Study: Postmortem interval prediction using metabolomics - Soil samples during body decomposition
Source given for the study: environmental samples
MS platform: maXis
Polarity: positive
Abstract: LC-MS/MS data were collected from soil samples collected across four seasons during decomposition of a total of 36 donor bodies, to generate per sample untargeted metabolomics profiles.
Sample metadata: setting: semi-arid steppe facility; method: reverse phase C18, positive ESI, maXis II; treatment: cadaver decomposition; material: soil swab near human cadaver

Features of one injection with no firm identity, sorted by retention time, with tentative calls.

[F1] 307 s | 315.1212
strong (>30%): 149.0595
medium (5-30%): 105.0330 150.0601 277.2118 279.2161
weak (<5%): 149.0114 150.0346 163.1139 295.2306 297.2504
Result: Likely Diethylene glycol dibenzoate, O=C(OCCOCCOC(=O)c1ccccc1)c1ccccc1 (C18H18O5, [M+H]+). This scan alone may not settle the call.
Chance of each structure for C18H18O5 [M+H]+: Diethylene glycol dibenzoate, O=C(OCCOCCOC(=O)c1ccccc1)c1ccccc1 83%; other 17%
Peak formulas, by exact mass: 149.0595 C9H9O2+ (*CCOC(=O)c1ccccc1); 105.0330 C7H5O+ benzoyl

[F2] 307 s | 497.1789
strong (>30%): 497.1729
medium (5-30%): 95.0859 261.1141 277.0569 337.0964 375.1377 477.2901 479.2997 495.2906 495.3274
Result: Best ion formula, uncertain: C25H30NaO9+. This scan alone may not settle the call.

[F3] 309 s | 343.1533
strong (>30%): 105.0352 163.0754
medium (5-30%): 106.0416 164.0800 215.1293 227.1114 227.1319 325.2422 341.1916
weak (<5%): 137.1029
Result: [M+H]+ of C20H22O5; probably Di(propylene glycol) dibenzoate, CC(COCC(C)OC(=O)c1ccccc1)OC(=O)c1ccccc1 or a near isomer. Likely class: Benzene and substituted derivatives.
Chance of each structure for C20H22O5 [M+H]+: Di(propylene glycol) dibenzoate, CC(COCC(C)OC(=O)c1ccccc1)OC(=O)c1ccccc1 45%; 3-(3-benzoyloxypropoxy)propyl benzoate, O=C(OCCCOCCCOC(=O)c1ccccc1)c1ccccc1 8%; 2-(2-benzoyloxypropoxy)propyl benzoate, CC(COC(=O)c1ccccc1)OCC(C)OC(=O)c1ccccc1 7%; other 40%
Peak formulas, by exact mass: 163.0754 C10H11O2+; 105.0352 C7H5O+

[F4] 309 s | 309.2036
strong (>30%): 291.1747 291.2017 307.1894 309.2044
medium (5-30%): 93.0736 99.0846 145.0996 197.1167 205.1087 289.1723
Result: Best ion formula, uncertain: C18H29O4+. This scan alone may not settle the call. Some main peaks are unassigned, so the spectrum may be mixed.

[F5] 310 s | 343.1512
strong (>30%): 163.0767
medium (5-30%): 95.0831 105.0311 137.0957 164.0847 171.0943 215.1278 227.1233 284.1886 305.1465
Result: [M+H]+ of C20H22O5; probably Di(propylene glycol) dibenzoate, CC(COCC(C)OC(=O)c1ccccc1)OC(=O)c1ccccc1 or a near isomer.
Chance of each structure for C20H22O5 [M+H]+: Di(propylene glycol) dibenzoate, CC(COCC(C)OC(=O)c1ccccc1)OC(=O)c1ccccc1 43%; 3-(3-benzoyloxypropoxy)propyl benzoate, O=C(OCCCOCCCOC(=O)c1ccccc1)c1ccccc1 4%; other 53%
Peak formulas, by exact mass: 163.0767 C10H11O2+; 137.0957 C9H13O+

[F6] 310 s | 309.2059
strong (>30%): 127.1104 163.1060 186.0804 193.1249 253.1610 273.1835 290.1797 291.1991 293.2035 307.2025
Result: Neutral losses: 2 H2O to 273.1835.

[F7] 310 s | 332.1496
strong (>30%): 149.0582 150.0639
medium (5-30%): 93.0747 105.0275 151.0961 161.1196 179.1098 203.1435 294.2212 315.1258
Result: The ion is C18H22NO5+. This scan alone may not settle the call.
Peak formulas, by exact mass: 315.1258 C18H19O5+; 203.1435 C14H19O+; 151.0961 C6H15O4+; 149.0582 C9H9O2+

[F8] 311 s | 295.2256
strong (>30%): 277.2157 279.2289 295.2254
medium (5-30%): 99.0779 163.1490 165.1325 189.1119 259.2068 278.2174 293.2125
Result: The ion is C18H31O3+.

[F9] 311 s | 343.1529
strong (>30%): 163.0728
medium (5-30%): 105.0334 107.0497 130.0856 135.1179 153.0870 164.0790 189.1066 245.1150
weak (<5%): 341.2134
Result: The ion is C20H23O5+. Some main peaks are unassigned, so the spectrum may be mixed.

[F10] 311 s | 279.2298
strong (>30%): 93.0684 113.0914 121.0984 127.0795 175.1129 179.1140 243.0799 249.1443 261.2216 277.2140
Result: Best ion formula, uncertain: C18H31O2+.

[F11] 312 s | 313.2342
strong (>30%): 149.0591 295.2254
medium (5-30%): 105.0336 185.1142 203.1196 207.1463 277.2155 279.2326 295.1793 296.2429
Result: The ion is C18H33O4+. This scan alone may not settle the call.
Peak formulas, by exact mass: 295.2254 C18H31O3+; 277.2155 C18H29O2+; 149.0591 C9H9O2+; 105.0336 C7H5O+

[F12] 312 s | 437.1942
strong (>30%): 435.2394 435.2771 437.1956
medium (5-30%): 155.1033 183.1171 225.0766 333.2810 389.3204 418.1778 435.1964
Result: Best ion formula, uncertain: C24H30NaO6+. This ion alone may not settle the call.

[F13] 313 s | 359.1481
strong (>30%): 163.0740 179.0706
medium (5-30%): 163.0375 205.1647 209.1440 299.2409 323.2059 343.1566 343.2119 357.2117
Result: Ion C20H23O6+, likely [M+H]+ of C20H22O6; structure open.
Peak formulas, by exact mass: 179.0706 C10H11O3+; 163.0740 C10H11O2+; 163.0375 C9H7O3+

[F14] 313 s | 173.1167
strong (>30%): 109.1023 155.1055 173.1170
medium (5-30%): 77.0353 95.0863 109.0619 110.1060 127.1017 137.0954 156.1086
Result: Ion C9H17O3+, likely [M+H]+ of C9H16O3; structure open.
Chance of each structure for C9H16O3 [M+H]+: 5-hydroxy-3-pentyloxolan-2-one, CCCCCC1CC(O)OC1=O 8%; 5-(hydroxymethyl)-3-methyl-3-propyloxolan-2-one, CCCC1(C)CC(CO)OC1=O 7%; Hexacyclonate, O=C(O)CC1(CO)CCCCC1 5%; other 80%
Peak formulas, by exact mass: 173.1170 C9H17O3+ precursor; 155.1055 C9H15O2+; 137.0954 C9H13O+; 109.1023 C8H13+; 95.0863 C7H11+

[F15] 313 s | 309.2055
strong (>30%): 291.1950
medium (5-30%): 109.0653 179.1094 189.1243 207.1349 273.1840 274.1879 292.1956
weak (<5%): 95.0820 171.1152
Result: Best ion formula, uncertain: C18H29O4+. This scan alone may not settle the call.
Peak formulas, by exact mass: 291.1950 C18H27O3+; 273.1840 C18H25O2+; 109.0653 C7H9O+

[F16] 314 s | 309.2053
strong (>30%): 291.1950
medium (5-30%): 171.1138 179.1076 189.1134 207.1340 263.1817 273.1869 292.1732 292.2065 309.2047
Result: Ion C18H29O4+, likely [M+H]+ of C18H28O4; structure open.
Peak formulas, by exact mass: 309.2047 C18H29O4+ precursor; 291.1950 C18H27O3+; 273.1869 C18H25O2+; 189.1134 C9H17O4+; 179.1076 C11H15O2+

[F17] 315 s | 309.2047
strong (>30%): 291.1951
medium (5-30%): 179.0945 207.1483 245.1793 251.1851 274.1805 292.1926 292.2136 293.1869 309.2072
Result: Best ion formula, uncertain: C18H29O4+. This scan alone may not settle the call.
Peak formulas, by exact mass: 309.2072 C18H29O4+ precursor; 291.1951 C18H27O3+

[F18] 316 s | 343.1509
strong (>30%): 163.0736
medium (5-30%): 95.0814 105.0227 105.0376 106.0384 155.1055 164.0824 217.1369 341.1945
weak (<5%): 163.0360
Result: [M+H]+ of C20H22O5; probably Di(propylene glycol) dibenzoate, CC(COCC(C)OC(=O)c1ccccc1)OC(=O)c1ccccc1 or a near isomer.
Chance of each structure for C20H22O5 [M+H]+: Di(propylene glycol) dibenzoate, CC(COCC(C)OC(=O)c1ccccc1)OC(=O)c1ccccc1 43%; 2-(2-benzoyloxypropoxy)propyl benzoate, CC(COC(=O)c1ccccc1)OCC(C)OC(=O)c1ccccc1 3%; other 54%
Peak formulas, by exact mass: 163.0736 C10H11O2+; 155.1055 C9H15O2+

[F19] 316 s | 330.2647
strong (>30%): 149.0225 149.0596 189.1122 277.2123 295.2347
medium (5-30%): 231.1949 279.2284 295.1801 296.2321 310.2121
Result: Best ion formula, uncertain: C18H36NO4+. This scan alone may not settle the call. Some main peaks are unassigned, so the spectrum may be mixed.

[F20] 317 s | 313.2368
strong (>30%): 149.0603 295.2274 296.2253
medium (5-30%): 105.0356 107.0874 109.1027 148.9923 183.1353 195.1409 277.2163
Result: Best ion formula, uncertain: C18H33O4+.
Peak formulas, by exact mass: 295.2274 C18H31O3+; 277.2163 C18H29O2+; 149.0603 C9H9O2+; 109.1027 C8H13+; 107.0874 C8H11+

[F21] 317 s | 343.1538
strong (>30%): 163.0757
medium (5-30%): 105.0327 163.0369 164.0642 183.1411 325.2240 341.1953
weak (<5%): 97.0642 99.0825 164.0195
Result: [M+H]+ of C20H22O5; probably Di(propylene glycol) dibenzoate, CC(COCC(C)OC(=O)c1ccccc1)OC(=O)c1ccccc1 or a near isomer.
Chance of each structure for C20H22O5 [M+H]+: Di(propylene glycol) dibenzoate, CC(COCC(C)OC(=O)c1ccccc1)OC(=O)c1ccccc1 44%; 2-(2-benzoyloxypropoxy)propyl benzoate, CC(COC(=O)c1ccccc1)OCC(C)OC(=O)c1ccccc1 7%; 3-(3-benzoyloxypropoxy)propyl benzoate, O=C(OCCCOCCCOC(=O)c1ccccc1)c1ccccc1 5%; other 44%
Peak formulas, by exact mass: 163.0757 C10H11O2+; 105.0327 C7H5O+; 97.0642 C6H9O+

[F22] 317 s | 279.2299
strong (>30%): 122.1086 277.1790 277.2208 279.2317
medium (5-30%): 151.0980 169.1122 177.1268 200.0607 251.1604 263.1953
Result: Best ion formula, uncertain: C18H31O2+. This scan alone may not settle the call.

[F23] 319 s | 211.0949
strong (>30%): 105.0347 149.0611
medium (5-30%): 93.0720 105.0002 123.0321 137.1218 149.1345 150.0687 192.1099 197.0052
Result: Likely 2-(2-Hydroxyethoxy)ethyl benzoate, O=C(OCCOCCO)c1ccccc1 (C11H14O4, [M+H]+). Likely class: Benzene and substituted derivatives. This scan alone may not settle the call.
Chance of each structure for C11H14O4 [M+H]+: 2-(2-Hydroxyethoxy)ethyl benzoate, O=C(OCCOCCO)c1ccccc1 71%; other 29%
Peak formulas, by exact mass: 149.0611 C9H9O2+ (*CCOC(=O)c1ccccc1); 105.0347 C7H5O+ benzoyl

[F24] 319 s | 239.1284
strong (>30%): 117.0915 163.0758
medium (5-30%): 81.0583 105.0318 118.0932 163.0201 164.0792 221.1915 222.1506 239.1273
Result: Ion C13H19O4+, likely [M+H]+ of C13H18O4; structure open. Likely class: Benzene and substituted derivatives. This scan alone may not settle the call.
Chance of each structure for C13H18O4 [M+H]+: 1-(2-hydroxypropoxy)propan-2-yl benzoate, CC(O)COCC(C)OC(=O)c1ccccc1 29%; 1-(1-hydroxypropan-2-yloxy)propan-2-yl benzoate, CC(CO)OCC(C)OC(=O)c1ccccc1 6%; other 65%
Peak formulas, by exact mass: 239.1273 C13H19O4+ precursor; 163.0758 C10H11O2+; 117.0915 C6H13O2+; 105.0318 C7H5O+

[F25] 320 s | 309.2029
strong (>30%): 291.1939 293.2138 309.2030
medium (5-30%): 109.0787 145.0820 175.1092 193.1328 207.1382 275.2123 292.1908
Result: Best ion formula, uncertain: C18H29O4+. This scan alone may not settle the call.

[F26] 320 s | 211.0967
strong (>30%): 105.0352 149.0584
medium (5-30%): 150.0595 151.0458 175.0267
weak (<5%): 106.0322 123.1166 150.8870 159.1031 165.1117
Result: Likely 2-(2-Hydroxyethoxy)ethyl benzoate, O=C(OCCOCCO)c1ccccc1 (C11H14O4, [M+H]+). Likely class: Benzene and substituted derivatives.
Chance of each structure for C11H14O4 [M+H]+: 2-(2-Hydroxyethoxy)ethyl benzoate, O=C(OCCOCCO)c1ccccc1 74%; other 26%
Peak formulas, by exact mass: 149.0584 C9H9O2+ (*CCOC(=O)c1ccccc1); 105.0352 C7H5O+ benzoyl

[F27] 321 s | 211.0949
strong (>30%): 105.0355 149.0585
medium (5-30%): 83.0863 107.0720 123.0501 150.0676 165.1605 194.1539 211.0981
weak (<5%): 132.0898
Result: Likely 2-(2-Hydroxyethoxy)ethyl benzoate, O=C(OCCOCCO)c1ccccc1 (C11H14O4, [M+H]+). Likely class: Benzene and substituted derivatives.
Chance of each structure for C11H14O4 [M+H]+: 2-(2-Hydroxyethoxy)ethyl benzoate, O=C(OCCOCCO)c1ccccc1 74%; other 26%
Peak formulas, by exact mass: 211.0981 C11H15O4+ precursor; 149.0585 C9H9O2+ (*CCOC(=O)c1ccccc1); 107.0720 C4H11O3+ (*OCCOCCO); 83.0863 C6H11+

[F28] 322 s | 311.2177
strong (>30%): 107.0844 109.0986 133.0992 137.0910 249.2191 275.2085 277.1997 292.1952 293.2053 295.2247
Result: Best ion formula, uncertain: C18H31O4+. This scan alone may not settle the call. Some main peaks are unassigned, so the spectrum may be mixed.

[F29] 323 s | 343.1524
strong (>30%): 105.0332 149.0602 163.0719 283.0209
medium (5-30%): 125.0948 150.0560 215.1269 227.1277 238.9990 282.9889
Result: Tentatively Di(propylene glycol) dibenzoate, CC(COCC(C)OC(=O)c1ccccc1)OC(=O)c1ccccc1 or a related isomer (C20H22O5, [M+H]+).

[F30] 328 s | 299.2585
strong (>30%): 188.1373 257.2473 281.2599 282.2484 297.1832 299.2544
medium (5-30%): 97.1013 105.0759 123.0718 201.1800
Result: The ion is C18H35O3+. This scan alone may not settle the call. Some main peaks are unassigned, so the spectrum may be mixed.
